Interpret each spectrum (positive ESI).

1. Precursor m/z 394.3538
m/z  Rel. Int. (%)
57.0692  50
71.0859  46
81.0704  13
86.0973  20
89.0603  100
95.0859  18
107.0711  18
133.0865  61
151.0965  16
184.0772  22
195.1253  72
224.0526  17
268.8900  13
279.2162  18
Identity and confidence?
Ion formula probably C21H48NO5+. Likely class: Organooxygen compounds. RT 17.8 min.
Fragment ions: 57.0692 C4H9+; 71.0859 C5H11+; 81.0704 C6H9+; 95.0859 C7H11+; 107.0711 C4H11O3+; 151.0965 C6H15O4+; 279.2162 C14H31O5+

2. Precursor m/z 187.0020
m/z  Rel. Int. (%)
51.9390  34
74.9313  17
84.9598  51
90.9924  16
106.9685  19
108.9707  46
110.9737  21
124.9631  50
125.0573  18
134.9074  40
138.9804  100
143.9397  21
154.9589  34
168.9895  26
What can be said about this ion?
Ion formula probably C3H8O7P+. This scan alone may not settle the call. Much of the strong signal is not assigned to this ion. RT 18.2 min.

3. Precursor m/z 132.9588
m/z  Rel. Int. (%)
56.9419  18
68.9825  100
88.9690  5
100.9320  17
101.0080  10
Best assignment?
Reads as inorganic or metal-containing ion. RT 17.9 min.

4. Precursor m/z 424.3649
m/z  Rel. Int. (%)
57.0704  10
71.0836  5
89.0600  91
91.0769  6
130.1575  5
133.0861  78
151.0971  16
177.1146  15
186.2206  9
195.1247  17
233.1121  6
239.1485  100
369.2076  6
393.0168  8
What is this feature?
[M+NH4]+ of C22H46O6; probably Laureth-5, CCCCCCCCCCCCOCCOCCOCCOCCOCCO or a near isomer. RT 17.3 min.
Structure candidates for C22H46O6 [M+NH4]+, most likely first: Laureth-5, CCCCCCCCCCCCOCCOCCOCCOCCOCCO (48%); CCCCCCCCCCC(C)OCCOCCOCCOCCOCCO (17%); CCCCCCCCCC(CC)OCCOCCOCCOCCOCCO (9%); CCCCCCCC(CCCC)OCCOCCOCCOCCOCCO (4%); something else (22%)
Fragment ions: 57.0704 C4H9+; 151.0971 C6H15O4+; 186.2206 C12H28N+; 239.1485 C10H23O6+

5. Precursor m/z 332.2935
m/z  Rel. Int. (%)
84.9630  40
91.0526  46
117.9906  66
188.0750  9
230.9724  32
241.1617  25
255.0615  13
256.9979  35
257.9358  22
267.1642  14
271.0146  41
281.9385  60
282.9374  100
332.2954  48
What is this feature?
Ion formula C20H39NNaO+; adduct and structure open. Another ion of the same compound would help confirm this. Much of the strong signal is not assigned to this ion. RT 17.9 min.

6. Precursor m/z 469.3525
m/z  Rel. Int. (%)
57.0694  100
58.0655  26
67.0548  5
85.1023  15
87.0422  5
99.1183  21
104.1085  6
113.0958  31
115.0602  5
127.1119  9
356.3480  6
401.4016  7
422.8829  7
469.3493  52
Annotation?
Ion formula probably C27H49O6+. RT 17.6 min.
Fragment ions: 57.0694 C4H9+; 67.0548 C5H7+; 113.0958 C7H13O+; 127.1119 C8H15O+; 469.3493 C27H49O6+ precursor

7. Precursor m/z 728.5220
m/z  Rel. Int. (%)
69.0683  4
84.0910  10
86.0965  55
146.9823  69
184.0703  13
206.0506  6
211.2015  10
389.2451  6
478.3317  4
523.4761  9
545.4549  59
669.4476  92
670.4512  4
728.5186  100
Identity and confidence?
Ion C38H76NNaO8P+, likely [M+Na]+ of C38H76NO8P; structure open. Likely class: Glycerophospholipids. RT 17.6 min.
Fragment ions: 86.0965 C5H12N+; 146.9823 C2H5NaO4P+; 478.3317 C24H49NO6P+; 523.4761 C36H61NO+•; 669.4476 C35H67NaO8P+; 728.5186 C38H76NNaO8P+ precursor

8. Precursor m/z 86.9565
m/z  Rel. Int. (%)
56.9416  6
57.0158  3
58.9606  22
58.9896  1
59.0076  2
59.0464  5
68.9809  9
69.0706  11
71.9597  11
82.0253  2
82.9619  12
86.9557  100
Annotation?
Reads as inorganic or metal-containing ion. This scan alone may not settle the call. RT 18.3 min.

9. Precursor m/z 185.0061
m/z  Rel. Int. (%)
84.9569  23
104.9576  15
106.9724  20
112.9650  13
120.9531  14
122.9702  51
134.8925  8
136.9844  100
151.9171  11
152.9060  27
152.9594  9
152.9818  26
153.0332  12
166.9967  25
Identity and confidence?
Reads as inorganic or metal-containing ion. RT 18.3 min.

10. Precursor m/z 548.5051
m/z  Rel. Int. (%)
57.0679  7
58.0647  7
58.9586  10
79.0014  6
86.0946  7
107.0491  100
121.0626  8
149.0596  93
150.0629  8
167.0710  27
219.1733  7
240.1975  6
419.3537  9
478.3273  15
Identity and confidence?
[M+NH4]+ of C35H62O3; probably Irganox 1076, CCCCCCCCCCCCCCCCCCOC(=O)CCc1cc(C(C)(C)C)c(O)c(C(C)(C)C)c1 or a near isomer. Likely class: Fatty Acyls. RT 17.5 min.
Structure candidates for C35H62O3 [M+NH4]+, most likely first: Irganox 1076, CCCCCCCCCCCCCCCCCCOC(=O)CCc1cc(C(C)(C)C)c(O)c(C(C)(C)C)c1 (35%); octadecyl 3-(2,3-ditert-butyl-4-hydroxyphenyl)propanoate, CCCCCCCCCCCCCCCCCCOC(=O)CCc1ccc(O)c(C(C)(C)C)c1C(C)(C)C (5%); something else (60%)
Fragment ions: 107.0491 C7H7O+; 149.0596 C9H9O2+; 167.0710 C9H11O3+; 219.1733 C15H23O+; 419.3537 C27H47O3+

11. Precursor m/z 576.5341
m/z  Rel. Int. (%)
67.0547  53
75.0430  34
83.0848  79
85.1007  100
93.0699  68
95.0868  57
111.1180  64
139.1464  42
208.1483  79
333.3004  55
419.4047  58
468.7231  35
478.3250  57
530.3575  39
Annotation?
No formula scored well. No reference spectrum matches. RT 17.9 min.

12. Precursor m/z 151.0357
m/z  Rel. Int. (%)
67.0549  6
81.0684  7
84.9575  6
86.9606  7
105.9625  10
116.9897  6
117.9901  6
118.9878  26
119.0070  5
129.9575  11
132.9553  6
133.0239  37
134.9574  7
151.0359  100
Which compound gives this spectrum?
Mass differences fit H2O to 133.0239. No formula scored well. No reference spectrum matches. RT 18.2 min.

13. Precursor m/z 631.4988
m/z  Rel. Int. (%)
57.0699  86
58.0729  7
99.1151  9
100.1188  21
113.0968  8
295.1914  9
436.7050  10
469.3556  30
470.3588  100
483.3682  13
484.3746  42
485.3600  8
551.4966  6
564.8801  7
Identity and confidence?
Ion formula probably C35H68NO8+. The selected precursor is its M+1 isotope peak. RT 17.7 min.

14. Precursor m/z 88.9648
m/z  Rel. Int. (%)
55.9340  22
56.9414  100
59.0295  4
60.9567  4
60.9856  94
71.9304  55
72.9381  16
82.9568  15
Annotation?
Reads as inorganic or metal-containing ion. RT 18.2 min.

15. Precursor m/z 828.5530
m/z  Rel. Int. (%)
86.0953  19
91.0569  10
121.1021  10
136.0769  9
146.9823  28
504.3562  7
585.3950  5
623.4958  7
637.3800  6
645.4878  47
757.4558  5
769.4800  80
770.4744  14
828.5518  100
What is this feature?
Ion C46H80NNaO8P+, likely [M+Na]+ of C46H80NO8P; structure open. Likely class: Glycerophospholipids. RT 17.4 min.
Fragment ions: 121.1021 C9H13+; 146.9823 C2H5NaO4P+; 637.3800 C33H59NaO8P+; 769.4800 C43H71NaO8P+; 770.4744 C42H70NNaO8P+; 828.5518 C46H80NNaO8P+ precursor

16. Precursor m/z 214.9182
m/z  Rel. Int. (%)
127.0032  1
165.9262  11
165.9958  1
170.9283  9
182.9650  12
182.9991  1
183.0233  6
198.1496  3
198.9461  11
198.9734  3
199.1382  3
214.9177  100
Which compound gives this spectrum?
Reads as inorganic or metal-containing ion. This scan alone may not settle the call. RT 18.0 min.

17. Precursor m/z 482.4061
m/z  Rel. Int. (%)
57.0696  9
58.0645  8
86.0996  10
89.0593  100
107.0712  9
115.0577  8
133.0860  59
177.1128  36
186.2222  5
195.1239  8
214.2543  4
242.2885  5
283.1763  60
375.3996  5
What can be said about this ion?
Ion C25H56NO7+, likely [M+NH4]+ of C25H52O7; structure open. Likely class: Organooxygen compounds. RT 17.7 min.
Structure candidates for C25H52O7 [M+NH4]+, most likely first: CCCCCCCCCCCCCOCCOCCOCCOCCOCCOCCO (27%); CCCCCCCCCCCC(C)OCCOCCOCCOCCOCCOCCO (in silico) (8%); something else (65%)
Fragment ions: 57.0696 C4H9+; 107.0712 C4H11O3+; 186.2222 C12H28N+; 195.1239 C8H19O5+; 214.2543 C14H32N+; 283.1763 C12H27O7+

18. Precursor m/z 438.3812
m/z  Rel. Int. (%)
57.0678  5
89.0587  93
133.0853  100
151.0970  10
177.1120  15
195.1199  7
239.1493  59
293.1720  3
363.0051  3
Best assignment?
Ion C23H52NO6+, likely [M+NH4]+ of C23H48O6; structure open. Likely class: Organooxygen compounds. RT 17.6 min.
Structure candidates for C23H48O6 [M+NH4]+, most likely first: 2-[2-[2-[2-(2-tridecoxyethoxy)ethoxy]ethoxy]ethoxy]ethanol, CCCCCCCCCCCCCOCCOCCOCCOCCOCCO (20%); CCCCCCCCCCCC(C)OCCOCCOCCOCCOCCO (in silico) (11%); something else (69%)
Fragment ions: 151.0970 C6H15O4+; 239.1493 C10H23O6+

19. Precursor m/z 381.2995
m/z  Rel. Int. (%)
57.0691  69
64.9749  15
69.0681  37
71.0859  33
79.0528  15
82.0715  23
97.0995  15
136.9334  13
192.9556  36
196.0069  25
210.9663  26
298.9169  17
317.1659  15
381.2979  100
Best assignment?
Ion formula probably C21H42NaO4+. Another ion of the same compound would help confirm this. RT 17.9 min.

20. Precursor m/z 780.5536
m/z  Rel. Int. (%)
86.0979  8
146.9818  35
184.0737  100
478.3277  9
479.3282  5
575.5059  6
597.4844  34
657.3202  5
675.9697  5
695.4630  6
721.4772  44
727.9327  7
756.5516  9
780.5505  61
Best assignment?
Ion formula probably C42H80NNaO8P+. Likely class: Glycerophospholipids. RT 17.8 min.
Fragment ions: 146.9818 C2H5NaO4P+; 695.4630 C37H69NaO8P+; 721.4772 C39H71NaO8P+; 780.5505 C42H80NNaO8P+ precursor

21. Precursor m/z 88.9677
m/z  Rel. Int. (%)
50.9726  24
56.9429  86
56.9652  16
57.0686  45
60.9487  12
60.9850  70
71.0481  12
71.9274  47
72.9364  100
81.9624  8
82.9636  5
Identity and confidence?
Reads as inorganic or metal-containing ion. RT 18.1 min.

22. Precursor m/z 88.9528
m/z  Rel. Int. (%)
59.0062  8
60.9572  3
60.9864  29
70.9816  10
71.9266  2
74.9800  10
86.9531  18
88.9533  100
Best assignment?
Reads as inorganic or metal-containing ion. RT 18.1 min.

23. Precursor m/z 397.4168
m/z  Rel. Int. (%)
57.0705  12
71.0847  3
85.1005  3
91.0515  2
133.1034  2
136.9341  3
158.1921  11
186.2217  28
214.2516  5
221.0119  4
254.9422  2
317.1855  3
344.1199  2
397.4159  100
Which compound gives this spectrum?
Ion C25H53N2O+, likely [M+H]+ of C25H52N2O; structure open. This scan alone may not settle the call. RT 18.1 min.
Structure candidates for C25H52N2O [M+H]+, most likely first: 1,3-didodecylurea, CCCCCCCCCCCCNC(=O)NCCCCCCCCCCCC (28%); 1,1,3-trioctylurea, CCCCCCCCNC(=O)N(CCCCCCCC)CCCCCCCC (3%); something else (69%)
Fragment ions: 57.0705 C4H9+; 71.0847 C5H11+; 85.1005 C6H13+; 186.2217 C12H28N+; 214.2516 C14H32N+; 397.4159 C25H53N2O+ precursor

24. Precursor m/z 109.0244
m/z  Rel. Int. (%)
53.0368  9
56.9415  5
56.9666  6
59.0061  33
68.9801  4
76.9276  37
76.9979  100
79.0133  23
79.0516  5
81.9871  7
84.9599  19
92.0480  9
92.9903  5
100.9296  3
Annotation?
Mass differences fit CH2O to 79.0133, CH4O to 76.9979. No formula scored well. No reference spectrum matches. RT 18.2 min.

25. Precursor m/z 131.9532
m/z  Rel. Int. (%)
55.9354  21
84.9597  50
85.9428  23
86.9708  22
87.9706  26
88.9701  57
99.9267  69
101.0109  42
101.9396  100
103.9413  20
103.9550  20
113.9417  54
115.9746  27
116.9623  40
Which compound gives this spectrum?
Reads as inorganic or metal-containing ion. This scan alone may not settle the call. RT 18.3 min.

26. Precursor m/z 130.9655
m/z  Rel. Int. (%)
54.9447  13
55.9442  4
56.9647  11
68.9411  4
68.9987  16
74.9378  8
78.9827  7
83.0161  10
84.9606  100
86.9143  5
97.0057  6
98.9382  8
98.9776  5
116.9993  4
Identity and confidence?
Reads as inorganic or metal-containing ion. RT 18.0 min.

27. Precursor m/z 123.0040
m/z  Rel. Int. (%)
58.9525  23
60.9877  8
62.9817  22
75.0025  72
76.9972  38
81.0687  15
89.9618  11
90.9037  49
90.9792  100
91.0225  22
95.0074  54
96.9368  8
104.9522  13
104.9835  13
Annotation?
Reads as inorganic or metal-containing ion. This scan alone may not settle the call. RT 18.0 min.

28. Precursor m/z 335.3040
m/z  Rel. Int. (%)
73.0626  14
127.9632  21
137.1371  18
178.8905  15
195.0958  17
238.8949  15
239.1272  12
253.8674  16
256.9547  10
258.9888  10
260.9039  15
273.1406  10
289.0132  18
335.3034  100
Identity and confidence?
Ion formula C19H40N2NaO+; adduct and structure open. Another ion of the same compound would help confirm this. Much of the strong signal is not assigned to this ion. RT 18.0 min.

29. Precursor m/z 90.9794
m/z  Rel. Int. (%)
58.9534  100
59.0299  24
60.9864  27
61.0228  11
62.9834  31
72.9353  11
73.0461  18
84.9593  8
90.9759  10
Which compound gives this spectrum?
Reads as inorganic or metal-containing ion. RT 18.2 min.

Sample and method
Organism: Mus musculus
Mass spectrometer: 6545 Q-TOF LC/MS
Latitude and longitude as deposited: 40.00 N, 83.02 W
Treatment: ARDS, sham treatment
Health: ARDS
Material: bronchoalveolar lavage fluid
Extract: chloroform-methanol-water (1:3:1)
Data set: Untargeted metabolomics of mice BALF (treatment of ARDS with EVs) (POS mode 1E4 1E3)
